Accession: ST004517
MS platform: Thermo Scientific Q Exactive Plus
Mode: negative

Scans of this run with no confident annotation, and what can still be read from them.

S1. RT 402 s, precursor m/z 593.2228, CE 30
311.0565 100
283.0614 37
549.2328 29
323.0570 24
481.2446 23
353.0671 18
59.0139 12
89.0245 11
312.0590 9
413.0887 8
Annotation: Best ion formula, uncertain: C29H37O13-. The call may need more than this one scan. (p = 0.56) The spectrum may be mixed.
Peak formulas, by exact mass: 59.0139 = C2H3O2- | 89.0245 = C3H5O3- | 283.0614 = C16H11O5- | 311.0565 = C17H11O6- | 323.0570 = C18H11O6- | 549.2328 = C28H37O11- (loss of CO2)

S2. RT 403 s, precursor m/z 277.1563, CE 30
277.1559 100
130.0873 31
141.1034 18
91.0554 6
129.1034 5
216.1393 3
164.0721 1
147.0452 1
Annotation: Tentatively H-Phe-Leu-OH, CC(C)CC(NC(=O)C(N)Cc1ccccc1)C(=O)O or a related isomer (C15H22N2O3, [M-H]-). Class: Carboxylic acids and derivatives. (p = 0.67).
Chance of each structure for C15H22N2O3 [M-H]-: H-Phe-Leu-OH, CC(C)CC(NC(=O)C(N)Cc1ccccc1)C(=O)O (14%) | Phenylalanylisoleucine, CCC(C)C(NC(=O)C(N)Cc1ccccc1)C(=O)O (12%) | none of these (74%)
Peak formulas, by exact mass: 91.0554 = C7H7- (loss of C8H14N2O3) | 129.1034 = C6H13N2O- (loss of C9H8O2) | 130.0873 = C6H12NO2- (loss of C9H9NO) | 141.1034 = C7H13N2O- (loss of C8H8O2) | 164.0721 = C9H10NO2- (loss of C6H11NO) | 216.1393 = C14H18NO- (loss of CH3NO2) | 277.1559 = C15H21N2O3- precursor

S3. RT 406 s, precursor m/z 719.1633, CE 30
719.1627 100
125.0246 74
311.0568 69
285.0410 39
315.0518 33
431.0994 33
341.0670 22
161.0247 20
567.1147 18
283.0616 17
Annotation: C36H31O16-; most likely C36H32O16 as [M-H]-. No structure assigned. (p = 0.87).
Peak formulas, by exact mass: 125.0246 = C6H5O3- | 161.0247 = C9H5O3- | 283.0616 = C16H11O5- | 285.0410 = C15H9O6- | 311.0568 = C17H11O6- | 315.0518 = C16H11O7- | 341.0670 = C18H13O7- | 431.0994 = C21H19O10- | 567.1147 = C28H23O13- (loss of C8H8O3) | 719.1627 = C36H31O16- precursor
